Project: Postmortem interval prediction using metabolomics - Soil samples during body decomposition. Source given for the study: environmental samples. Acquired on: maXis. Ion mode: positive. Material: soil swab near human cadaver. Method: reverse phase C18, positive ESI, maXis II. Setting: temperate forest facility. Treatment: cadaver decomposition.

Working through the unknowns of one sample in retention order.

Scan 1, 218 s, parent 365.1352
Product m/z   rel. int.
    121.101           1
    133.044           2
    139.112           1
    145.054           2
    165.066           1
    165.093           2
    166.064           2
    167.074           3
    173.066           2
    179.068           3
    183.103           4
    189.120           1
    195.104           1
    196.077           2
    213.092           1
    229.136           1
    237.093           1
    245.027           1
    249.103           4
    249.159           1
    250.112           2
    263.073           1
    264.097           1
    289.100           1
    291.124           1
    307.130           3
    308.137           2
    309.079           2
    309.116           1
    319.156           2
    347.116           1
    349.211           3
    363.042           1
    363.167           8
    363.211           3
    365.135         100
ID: Ion formula C20H22NaO5+; adduct and structure open. Another ion of the same compound would help confirm this.

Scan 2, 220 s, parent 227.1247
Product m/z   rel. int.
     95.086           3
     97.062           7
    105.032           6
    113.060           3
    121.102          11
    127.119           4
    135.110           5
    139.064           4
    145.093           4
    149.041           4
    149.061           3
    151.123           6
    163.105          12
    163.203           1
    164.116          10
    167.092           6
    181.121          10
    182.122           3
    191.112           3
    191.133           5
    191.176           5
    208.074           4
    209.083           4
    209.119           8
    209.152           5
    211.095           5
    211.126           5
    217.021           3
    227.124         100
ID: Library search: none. Formula: undetermined. Losses from the precursor: CH2O2 to 181.121. Small ions: 95.086 C7H11+.

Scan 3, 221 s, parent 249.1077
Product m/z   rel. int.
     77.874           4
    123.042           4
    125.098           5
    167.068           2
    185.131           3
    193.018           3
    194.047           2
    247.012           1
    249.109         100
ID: Tentative composition C12H18NaO4+. Another ion of the same compound would help confirm this.

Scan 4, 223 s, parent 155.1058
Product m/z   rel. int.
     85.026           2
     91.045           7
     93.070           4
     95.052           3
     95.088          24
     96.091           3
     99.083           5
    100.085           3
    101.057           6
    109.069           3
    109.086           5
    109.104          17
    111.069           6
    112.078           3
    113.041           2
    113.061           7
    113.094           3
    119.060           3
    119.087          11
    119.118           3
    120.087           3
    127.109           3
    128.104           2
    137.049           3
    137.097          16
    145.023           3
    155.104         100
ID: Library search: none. Formula: undetermined. Small ions: 93.070 C7H9+.

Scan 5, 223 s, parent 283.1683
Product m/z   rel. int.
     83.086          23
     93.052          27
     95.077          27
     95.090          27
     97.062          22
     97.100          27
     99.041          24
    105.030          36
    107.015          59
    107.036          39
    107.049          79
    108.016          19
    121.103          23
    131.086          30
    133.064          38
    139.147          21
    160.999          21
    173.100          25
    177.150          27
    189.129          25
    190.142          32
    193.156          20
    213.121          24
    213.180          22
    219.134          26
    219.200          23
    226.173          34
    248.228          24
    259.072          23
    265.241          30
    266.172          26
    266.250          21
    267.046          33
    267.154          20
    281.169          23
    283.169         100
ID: Tentative composition C19H23O2+. Some main peaks are unassigned, so the spectrum may be mixed.

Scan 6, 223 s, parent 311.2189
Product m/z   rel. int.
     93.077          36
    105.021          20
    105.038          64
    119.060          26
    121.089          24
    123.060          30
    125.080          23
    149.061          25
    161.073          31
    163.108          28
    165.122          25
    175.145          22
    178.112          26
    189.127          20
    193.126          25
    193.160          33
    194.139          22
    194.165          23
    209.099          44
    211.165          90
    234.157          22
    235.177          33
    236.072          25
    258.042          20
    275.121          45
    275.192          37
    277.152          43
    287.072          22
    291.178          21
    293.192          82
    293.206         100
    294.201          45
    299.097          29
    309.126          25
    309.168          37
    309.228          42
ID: Tentative composition C18H31O4+. This scan alone may not settle the call. Some main peaks are unassigned, so the spectrum may be mixed.

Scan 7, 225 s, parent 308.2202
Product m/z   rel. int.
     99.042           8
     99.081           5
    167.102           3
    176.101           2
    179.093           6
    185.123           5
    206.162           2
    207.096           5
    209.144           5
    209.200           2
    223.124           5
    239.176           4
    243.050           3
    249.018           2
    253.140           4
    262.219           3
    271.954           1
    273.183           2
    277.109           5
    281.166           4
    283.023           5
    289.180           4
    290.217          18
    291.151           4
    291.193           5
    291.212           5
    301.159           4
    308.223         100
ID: Tentative composition C18H30NO3+. This scan alone may not settle the call.

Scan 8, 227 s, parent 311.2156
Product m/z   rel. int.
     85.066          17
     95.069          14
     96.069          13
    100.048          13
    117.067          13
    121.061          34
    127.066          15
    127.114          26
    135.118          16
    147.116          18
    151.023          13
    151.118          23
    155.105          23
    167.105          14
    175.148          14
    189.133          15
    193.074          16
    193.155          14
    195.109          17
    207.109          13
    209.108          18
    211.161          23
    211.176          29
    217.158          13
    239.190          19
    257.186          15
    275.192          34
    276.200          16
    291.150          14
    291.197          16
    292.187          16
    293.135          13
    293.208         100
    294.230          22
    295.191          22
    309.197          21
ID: Tentative composition C18H29O4+. The selected precursor is its M+2 isotope peak.

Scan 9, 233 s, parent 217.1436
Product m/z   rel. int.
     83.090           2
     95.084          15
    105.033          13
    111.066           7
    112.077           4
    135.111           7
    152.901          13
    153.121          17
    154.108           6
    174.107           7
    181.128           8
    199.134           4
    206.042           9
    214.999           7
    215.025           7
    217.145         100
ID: Tentative composition C11H21O4+. This scan alone may not settle the call.

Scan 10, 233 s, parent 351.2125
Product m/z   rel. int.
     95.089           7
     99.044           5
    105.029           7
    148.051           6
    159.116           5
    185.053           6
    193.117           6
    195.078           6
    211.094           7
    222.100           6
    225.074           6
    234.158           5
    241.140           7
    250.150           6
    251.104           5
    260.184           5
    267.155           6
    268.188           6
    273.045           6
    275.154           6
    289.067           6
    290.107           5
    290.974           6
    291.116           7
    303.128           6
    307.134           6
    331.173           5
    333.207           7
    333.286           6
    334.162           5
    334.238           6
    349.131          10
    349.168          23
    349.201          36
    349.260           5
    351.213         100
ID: Tentative composition C18H32NaO5+. This scan alone may not settle the call.

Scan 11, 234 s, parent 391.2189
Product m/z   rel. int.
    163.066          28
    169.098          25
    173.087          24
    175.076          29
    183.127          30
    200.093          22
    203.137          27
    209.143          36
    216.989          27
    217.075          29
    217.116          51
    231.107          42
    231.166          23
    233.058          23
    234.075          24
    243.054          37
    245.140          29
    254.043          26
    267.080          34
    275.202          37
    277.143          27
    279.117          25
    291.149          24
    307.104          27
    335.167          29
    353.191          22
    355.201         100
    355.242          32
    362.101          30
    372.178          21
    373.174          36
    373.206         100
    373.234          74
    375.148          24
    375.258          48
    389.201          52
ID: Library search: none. Formula: undetermined. Losses from the precursor: HCl to 355.242, 2 H2O to 355.201.

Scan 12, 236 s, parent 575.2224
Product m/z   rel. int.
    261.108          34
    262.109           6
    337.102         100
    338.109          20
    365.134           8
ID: Tentative composition C31H36NaO9+.
Peak formulas, by exact mass: 261.108 C13H18NaO4+; 337.102 C18H18NaO5+

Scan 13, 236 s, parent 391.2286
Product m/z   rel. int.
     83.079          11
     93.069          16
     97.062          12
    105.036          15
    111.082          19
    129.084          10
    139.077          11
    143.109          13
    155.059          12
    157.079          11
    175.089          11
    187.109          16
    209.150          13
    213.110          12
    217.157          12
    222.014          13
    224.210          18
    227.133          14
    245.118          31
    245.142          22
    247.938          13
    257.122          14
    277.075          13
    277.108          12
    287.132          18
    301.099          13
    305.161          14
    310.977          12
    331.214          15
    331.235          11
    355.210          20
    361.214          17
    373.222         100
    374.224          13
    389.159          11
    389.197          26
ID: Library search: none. Formula: undetermined. Losses from the precursor: H2O to 373.222, 2 H2O to 355.210. Small ions: 111.082 C7H11O+.

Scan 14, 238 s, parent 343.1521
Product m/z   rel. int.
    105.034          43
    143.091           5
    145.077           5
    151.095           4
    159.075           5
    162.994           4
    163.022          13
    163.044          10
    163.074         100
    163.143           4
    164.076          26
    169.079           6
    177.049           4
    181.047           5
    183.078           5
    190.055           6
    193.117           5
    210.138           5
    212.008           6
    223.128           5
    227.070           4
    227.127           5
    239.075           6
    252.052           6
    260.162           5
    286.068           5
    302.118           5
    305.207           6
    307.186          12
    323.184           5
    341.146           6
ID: [M+H]+ of C20H22O5; probably Di(propylene glycol) dibenzoate, CC(COCC(C)OC(=O)c1ccccc1)OC(=O)c1ccccc1 or a near isomer. Likely class: Benzene and substituted derivatives.
Structure candidates for C20H22O5 [M+H]+, most likely first: 0.43 Di(propylene glycol) dibenzoate, CC(COCC(C)OC(=O)c1ccccc1)OC(=O)c1ccccc1; 0.07 2-(2-benzoyloxypropoxy)propyl benzoate, CC(COC(=O)c1ccccc1)OCC(C)OC(=O)c1ccccc1; 0.06 3-(3-benzoyloxypropoxy)propyl benzoate, O=C(OCCCOCCCOC(=O)c1ccccc1)c1ccccc1; 0.44 something else
Peak formulas, by exact mass: 105.034 C7H5O+; 151.095 C6H15O4+; 163.074 C10H11O2+; 227.070 C14H11O3+; 227.127 C12H19O4+

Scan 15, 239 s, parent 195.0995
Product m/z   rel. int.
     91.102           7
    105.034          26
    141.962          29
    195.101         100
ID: Tentative composition C11H15O3+. May be an in-source fragment.
